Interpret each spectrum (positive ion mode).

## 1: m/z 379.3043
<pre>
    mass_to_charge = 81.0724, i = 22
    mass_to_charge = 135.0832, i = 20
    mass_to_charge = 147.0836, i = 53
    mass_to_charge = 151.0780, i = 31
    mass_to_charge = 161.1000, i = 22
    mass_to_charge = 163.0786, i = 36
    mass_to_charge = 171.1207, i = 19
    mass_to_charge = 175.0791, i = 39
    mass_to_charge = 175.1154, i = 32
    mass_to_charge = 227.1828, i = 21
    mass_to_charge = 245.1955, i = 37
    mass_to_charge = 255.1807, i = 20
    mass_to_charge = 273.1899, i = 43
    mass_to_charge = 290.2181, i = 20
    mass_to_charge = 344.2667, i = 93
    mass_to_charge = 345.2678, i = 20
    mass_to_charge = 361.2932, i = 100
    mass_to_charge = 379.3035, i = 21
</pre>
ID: Losses from the precursor: H2O to 361.2932, H2O + NH3 to 344.2667. Formula: undetermined. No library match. tR 4.8 min.

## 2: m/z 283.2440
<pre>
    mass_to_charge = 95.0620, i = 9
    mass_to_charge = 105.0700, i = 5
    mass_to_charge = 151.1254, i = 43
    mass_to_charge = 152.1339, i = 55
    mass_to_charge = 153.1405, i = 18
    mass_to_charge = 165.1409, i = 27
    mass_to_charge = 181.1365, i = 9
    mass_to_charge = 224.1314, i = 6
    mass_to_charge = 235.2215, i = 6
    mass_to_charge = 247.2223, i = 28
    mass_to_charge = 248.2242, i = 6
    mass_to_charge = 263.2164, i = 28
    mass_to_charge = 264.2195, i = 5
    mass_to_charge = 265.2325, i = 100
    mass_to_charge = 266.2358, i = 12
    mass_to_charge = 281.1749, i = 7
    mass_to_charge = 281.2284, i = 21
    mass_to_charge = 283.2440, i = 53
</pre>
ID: Losses from the precursor: H2O to 265.2325, 2 H2O to 247.2223. Formula: undetermined. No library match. tR 4.3 min.

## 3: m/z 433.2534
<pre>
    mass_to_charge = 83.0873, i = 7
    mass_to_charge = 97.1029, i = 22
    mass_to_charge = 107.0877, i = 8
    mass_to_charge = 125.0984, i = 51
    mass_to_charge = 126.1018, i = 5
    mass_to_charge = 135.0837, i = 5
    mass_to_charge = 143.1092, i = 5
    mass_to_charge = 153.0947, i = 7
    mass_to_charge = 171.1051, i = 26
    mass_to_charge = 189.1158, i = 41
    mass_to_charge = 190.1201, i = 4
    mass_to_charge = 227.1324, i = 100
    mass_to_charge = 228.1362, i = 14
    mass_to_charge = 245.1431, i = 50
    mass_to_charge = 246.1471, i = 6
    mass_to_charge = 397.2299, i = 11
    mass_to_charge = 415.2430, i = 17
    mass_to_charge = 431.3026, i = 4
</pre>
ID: Losses from the precursor: H2O to 415.2430, 2 H2O to 397.2299. Low-mass fragments fit 97.1029 C7H13+, 83.0873 C6H11+. Formula: undetermined. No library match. tR 4.8 min.

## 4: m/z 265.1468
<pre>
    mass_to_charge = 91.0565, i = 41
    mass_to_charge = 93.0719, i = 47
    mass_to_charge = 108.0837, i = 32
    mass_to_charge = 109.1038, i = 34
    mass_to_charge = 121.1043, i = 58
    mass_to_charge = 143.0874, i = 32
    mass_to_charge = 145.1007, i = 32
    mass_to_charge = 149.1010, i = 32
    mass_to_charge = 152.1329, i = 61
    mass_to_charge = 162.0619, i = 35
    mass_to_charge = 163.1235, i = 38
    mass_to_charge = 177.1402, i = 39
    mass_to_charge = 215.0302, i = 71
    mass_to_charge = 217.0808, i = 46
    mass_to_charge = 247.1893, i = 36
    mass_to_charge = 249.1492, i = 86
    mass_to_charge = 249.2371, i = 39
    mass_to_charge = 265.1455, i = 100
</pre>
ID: Ion formula probably C15H21O4+. A better scan would help confirm this. Some main peaks are unassigned, so the spectrum may be mixed. tR 4.3 min.

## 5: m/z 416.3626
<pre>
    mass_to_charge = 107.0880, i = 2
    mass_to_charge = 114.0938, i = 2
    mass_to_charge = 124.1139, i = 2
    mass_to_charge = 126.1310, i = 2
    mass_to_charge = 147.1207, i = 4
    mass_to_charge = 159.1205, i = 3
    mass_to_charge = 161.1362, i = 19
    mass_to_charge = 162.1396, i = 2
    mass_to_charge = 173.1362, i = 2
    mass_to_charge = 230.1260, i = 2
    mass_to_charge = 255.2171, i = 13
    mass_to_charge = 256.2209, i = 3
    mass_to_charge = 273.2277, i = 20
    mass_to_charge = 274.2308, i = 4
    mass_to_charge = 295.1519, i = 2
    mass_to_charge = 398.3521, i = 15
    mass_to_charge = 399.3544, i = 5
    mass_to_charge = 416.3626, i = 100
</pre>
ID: Losses from the precursor: H2O to 398.3521. Low-mass fragments fit 124.1139 C8H14N+. Formula: undetermined. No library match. tR 5.0 min.

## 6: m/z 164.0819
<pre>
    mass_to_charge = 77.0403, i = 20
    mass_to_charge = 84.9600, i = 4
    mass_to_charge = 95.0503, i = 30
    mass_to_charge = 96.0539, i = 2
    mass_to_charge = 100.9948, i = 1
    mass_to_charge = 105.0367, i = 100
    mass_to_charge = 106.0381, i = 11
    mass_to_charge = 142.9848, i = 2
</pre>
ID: Ion formula probably C8H10N3O+. Some main peaks are unassigned, so the spectrum may be mixed. tR 4.4 min.

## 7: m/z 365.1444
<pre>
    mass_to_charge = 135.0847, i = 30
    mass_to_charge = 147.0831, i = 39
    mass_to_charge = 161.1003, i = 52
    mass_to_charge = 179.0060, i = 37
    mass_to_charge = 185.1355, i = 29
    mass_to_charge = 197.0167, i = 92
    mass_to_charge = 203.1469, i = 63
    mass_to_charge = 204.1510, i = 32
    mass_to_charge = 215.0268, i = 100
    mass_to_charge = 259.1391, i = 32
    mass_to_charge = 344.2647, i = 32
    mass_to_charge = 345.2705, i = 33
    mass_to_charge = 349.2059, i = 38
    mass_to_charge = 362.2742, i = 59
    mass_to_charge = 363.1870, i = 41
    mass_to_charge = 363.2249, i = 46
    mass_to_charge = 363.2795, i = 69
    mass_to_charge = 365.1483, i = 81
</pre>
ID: Formula: undetermined. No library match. tR 4.4 min.

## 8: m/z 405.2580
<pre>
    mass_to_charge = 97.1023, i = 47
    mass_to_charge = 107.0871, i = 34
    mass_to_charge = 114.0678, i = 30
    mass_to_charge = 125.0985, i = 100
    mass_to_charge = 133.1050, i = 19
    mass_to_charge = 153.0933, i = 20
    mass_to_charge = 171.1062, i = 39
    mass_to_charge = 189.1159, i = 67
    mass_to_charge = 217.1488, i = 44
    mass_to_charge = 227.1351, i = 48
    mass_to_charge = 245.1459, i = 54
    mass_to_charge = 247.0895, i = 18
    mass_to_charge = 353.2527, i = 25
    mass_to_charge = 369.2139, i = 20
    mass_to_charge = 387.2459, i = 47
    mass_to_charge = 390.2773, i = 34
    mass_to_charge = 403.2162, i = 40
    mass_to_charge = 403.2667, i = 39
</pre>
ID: Losses from the precursor: H2O to 387.2459. Low-mass fragments fit 107.0871 C8H11+, 97.1023 C7H13+. Formula: undetermined. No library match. tR 4.7 min.

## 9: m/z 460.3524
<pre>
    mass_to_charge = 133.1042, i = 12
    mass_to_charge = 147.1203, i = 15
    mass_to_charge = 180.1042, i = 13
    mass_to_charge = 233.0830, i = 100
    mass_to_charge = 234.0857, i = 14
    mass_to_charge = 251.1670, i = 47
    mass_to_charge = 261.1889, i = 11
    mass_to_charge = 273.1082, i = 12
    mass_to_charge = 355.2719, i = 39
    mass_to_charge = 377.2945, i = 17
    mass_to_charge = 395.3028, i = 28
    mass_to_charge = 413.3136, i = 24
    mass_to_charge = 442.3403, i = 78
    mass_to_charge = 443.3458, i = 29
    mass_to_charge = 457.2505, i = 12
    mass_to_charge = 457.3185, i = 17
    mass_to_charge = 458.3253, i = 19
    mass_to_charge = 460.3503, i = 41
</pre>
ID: Losses from the precursor: H2O to 442.3403. Formula: undetermined. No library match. tR 4.4 min.

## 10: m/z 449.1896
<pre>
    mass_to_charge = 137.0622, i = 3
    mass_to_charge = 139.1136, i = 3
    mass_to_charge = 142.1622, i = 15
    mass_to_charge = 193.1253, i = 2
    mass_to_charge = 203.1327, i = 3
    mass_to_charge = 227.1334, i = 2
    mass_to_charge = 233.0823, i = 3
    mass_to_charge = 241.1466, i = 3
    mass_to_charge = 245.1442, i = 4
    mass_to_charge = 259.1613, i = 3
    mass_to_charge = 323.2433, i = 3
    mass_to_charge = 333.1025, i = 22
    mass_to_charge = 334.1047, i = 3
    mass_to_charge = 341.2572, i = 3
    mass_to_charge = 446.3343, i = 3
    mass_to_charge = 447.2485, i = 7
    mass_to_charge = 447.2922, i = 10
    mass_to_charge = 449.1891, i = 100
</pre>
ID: Low-mass fragments fit 139.1136 C9H15O+. Formula: undetermined. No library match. tR 5.0 min.

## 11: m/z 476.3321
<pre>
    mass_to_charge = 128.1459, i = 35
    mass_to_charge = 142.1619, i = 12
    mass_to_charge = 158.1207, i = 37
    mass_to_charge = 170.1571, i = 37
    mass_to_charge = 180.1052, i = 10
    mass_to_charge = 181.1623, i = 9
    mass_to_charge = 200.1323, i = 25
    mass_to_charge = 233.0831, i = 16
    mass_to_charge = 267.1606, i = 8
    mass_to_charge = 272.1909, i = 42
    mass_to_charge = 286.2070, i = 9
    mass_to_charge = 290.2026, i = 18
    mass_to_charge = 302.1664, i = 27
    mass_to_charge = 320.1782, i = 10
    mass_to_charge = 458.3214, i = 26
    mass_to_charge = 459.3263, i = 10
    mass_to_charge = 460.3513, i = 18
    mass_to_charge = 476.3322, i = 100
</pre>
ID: Losses from the precursor: H2O to 458.3214. Formula: undetermined. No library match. tR 4.3 min.

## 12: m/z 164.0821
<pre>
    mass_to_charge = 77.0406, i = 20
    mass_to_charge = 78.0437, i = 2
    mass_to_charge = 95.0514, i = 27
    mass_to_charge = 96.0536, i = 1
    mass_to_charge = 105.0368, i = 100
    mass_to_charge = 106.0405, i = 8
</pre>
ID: Ion formula probably C8H10N3O+. The call may need more than this one scan. Some main peaks are unassigned, so the spectrum may be mixed. tR 4.5 min.

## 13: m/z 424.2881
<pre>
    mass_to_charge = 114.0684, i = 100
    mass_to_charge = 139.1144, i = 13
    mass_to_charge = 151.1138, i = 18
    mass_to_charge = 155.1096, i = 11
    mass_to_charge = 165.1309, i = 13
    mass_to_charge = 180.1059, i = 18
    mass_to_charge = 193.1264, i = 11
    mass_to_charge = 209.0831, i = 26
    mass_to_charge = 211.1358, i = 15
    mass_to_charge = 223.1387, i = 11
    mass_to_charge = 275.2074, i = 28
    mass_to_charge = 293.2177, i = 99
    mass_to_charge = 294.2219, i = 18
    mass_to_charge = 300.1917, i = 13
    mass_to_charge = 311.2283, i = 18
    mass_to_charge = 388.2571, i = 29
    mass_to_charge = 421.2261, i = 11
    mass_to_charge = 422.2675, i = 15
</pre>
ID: Low-mass fragments fit 151.1138 C10H15O+. Formula: undetermined. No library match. tR 4.3 min.

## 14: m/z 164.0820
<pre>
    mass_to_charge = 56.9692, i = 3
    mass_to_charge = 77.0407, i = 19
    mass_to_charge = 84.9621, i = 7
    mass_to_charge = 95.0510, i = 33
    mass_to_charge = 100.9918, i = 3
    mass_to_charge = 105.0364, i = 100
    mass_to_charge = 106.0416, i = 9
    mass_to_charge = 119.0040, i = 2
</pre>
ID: Ion formula probably C8H10N3O+. Some main peaks are unassigned, so the spectrum may be mixed. tR 4.5 min.

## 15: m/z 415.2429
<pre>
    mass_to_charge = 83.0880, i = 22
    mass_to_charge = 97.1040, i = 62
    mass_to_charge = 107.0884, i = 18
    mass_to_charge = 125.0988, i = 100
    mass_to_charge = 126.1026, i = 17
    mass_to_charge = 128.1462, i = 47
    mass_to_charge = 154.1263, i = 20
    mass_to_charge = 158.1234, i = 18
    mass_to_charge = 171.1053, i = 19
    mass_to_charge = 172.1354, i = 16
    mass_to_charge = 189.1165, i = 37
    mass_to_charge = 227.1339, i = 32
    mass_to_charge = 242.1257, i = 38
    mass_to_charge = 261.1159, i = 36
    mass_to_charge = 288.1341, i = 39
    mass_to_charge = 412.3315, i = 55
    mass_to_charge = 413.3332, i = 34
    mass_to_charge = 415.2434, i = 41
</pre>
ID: Low-mass fragments fit 172.1354 C9H18NO2+. Formula: undetermined. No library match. tR 4.8 min.

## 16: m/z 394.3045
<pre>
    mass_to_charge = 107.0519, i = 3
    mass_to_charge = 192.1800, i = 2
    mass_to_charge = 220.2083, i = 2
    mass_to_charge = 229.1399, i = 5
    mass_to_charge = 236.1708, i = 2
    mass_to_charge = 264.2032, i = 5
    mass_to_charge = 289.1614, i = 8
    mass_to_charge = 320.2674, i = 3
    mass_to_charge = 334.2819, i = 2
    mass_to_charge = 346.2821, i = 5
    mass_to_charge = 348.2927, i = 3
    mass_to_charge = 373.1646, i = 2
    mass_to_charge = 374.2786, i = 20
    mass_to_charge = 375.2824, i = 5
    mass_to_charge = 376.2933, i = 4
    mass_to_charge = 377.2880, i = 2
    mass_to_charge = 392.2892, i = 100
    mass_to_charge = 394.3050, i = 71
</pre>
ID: Ranked ion formulas (unconfirmed): C22H40N3O3+ (score 0.28, explains 63%). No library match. tR 4.9 min.

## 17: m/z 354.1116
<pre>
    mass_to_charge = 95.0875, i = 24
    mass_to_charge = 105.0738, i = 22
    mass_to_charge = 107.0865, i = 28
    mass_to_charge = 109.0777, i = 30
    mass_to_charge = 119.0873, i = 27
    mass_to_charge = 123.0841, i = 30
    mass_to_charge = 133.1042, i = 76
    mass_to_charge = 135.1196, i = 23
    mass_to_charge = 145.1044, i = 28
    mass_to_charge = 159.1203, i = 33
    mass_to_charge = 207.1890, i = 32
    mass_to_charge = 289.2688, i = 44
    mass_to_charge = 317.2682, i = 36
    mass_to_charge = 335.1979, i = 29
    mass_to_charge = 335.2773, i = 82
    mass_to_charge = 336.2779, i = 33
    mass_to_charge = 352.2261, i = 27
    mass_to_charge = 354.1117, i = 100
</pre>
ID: Low-mass fragments fit 109.0777 C6H9N2+, 107.0865 C8H11+, 95.0875 C7H11+. Formula: undetermined. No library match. tR 5.1 min.

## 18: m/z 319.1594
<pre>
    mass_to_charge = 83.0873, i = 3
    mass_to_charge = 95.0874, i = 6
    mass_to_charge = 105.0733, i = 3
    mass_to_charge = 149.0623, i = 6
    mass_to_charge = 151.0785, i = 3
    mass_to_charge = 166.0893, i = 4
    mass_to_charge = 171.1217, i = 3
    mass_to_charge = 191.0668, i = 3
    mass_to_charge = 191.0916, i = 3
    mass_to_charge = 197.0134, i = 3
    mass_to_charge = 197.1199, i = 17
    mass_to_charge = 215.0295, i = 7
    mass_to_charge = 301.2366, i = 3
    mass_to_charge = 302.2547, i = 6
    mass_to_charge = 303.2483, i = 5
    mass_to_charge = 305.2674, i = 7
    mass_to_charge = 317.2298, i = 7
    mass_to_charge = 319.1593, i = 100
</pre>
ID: Low-mass fragments fit 95.0874 C7H11+, 83.0873 C6H11+. Formula: undetermined. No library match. tR 5.1 min.

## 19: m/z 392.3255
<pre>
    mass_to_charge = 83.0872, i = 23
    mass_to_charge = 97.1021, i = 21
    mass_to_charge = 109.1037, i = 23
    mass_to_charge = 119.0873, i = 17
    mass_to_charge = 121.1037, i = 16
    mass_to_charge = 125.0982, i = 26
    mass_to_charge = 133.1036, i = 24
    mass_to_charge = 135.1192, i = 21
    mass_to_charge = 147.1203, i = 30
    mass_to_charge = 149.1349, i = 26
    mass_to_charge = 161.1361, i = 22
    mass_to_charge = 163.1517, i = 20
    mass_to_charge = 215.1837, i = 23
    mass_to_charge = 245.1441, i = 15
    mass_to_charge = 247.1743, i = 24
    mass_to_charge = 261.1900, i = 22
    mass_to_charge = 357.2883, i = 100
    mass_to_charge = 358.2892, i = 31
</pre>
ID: Losses from the precursor: H2O + NH3 to 357.2883. Low-mass fragments fit 125.0982 C8H13O+, 97.1021 C7H13+, 83.0872 C6H11+. Formula: undetermined. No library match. tR 4.4 min.

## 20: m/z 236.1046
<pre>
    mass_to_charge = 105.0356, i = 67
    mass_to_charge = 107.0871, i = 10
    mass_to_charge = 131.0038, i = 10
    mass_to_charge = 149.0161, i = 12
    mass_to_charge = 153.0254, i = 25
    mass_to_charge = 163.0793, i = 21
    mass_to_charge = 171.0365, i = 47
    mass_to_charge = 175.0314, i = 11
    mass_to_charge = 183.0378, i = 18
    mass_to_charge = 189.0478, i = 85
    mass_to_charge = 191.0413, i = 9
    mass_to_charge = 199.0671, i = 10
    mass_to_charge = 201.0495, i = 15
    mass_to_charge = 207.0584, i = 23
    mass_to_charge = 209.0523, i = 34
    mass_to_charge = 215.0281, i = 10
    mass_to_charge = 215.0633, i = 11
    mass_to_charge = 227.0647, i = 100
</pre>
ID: Low-mass fragments fit 107.0871 C8H11+. Formula: undetermined. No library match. tR 4.8 min.

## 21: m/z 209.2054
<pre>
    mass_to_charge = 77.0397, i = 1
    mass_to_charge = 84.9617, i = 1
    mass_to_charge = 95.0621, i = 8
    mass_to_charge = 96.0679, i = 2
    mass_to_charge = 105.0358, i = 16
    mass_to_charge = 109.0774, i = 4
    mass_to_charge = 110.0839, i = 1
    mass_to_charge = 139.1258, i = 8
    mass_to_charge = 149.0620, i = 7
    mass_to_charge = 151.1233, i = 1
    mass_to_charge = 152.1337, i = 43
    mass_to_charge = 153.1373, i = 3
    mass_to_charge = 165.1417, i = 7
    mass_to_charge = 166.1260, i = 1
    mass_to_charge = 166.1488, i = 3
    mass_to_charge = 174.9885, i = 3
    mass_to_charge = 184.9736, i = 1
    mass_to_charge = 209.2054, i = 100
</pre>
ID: Low-mass fragments fit 95.0621 C5H7N2+. Formula: undetermined. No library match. tR 4.3 min.

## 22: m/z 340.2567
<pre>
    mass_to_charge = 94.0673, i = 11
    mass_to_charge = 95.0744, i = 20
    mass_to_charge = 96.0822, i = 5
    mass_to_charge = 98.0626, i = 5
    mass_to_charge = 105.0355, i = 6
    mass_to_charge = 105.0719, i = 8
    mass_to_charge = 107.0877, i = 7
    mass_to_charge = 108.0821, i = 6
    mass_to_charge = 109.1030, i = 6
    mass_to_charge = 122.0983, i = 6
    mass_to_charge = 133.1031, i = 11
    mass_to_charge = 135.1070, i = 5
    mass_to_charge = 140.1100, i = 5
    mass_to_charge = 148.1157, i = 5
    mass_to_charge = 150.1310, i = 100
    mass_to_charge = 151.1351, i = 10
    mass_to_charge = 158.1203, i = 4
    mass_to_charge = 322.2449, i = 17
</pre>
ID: Losses from the precursor: H2O to 322.2449. Low-mass fragments fit 122.0983 C8H12N+, 109.1030 C8H13+, 108.0821 C7H10N+. Formula: undetermined. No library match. tR 4.9 min.

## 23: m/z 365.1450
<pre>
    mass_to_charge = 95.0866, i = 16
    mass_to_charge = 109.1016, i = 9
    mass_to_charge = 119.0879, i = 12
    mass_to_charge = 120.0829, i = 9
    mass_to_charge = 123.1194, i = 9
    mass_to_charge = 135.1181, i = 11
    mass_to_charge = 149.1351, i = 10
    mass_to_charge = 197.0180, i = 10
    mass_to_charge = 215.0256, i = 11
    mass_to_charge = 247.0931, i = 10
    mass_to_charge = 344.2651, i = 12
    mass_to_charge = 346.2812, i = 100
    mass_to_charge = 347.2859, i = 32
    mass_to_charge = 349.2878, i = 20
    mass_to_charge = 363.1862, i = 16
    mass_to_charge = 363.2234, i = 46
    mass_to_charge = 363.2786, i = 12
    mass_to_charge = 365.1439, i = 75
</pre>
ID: Low-mass fragments fit 135.1181 C10H15+, 95.0866 C7H11+. Formula: undetermined. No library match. tR 5.0 min.

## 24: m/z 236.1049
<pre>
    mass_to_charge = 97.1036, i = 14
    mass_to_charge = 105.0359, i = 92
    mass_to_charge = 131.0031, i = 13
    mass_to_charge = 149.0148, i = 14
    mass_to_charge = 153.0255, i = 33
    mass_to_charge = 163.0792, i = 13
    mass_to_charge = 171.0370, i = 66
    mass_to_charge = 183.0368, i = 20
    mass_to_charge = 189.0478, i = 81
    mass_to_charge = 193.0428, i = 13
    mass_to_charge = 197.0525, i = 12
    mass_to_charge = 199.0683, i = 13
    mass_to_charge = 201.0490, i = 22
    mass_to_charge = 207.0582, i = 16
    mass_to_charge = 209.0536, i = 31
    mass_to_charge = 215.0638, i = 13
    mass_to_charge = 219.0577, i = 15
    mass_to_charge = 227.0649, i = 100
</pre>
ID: Formula: undetermined. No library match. tR 4.8 min.

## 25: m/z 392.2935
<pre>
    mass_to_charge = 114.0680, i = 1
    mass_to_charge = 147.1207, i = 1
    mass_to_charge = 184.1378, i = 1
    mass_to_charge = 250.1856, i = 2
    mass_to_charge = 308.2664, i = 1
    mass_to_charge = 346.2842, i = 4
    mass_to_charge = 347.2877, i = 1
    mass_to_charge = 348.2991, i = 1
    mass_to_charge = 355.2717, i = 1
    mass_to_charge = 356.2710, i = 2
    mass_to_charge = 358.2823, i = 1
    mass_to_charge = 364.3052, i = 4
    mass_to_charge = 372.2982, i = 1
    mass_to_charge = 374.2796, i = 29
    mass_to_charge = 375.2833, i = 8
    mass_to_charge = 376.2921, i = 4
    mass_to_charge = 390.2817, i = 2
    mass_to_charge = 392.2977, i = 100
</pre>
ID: Losses from the precursor: H2O to 374.2796. Ranked ion formulas (unconfirmed): C22H38N3O3+ (score 0.43, explains 49%). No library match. tR 5.0 min.

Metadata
Source: Homo sapiens
Acquired on: impact
Material: Urine
Method: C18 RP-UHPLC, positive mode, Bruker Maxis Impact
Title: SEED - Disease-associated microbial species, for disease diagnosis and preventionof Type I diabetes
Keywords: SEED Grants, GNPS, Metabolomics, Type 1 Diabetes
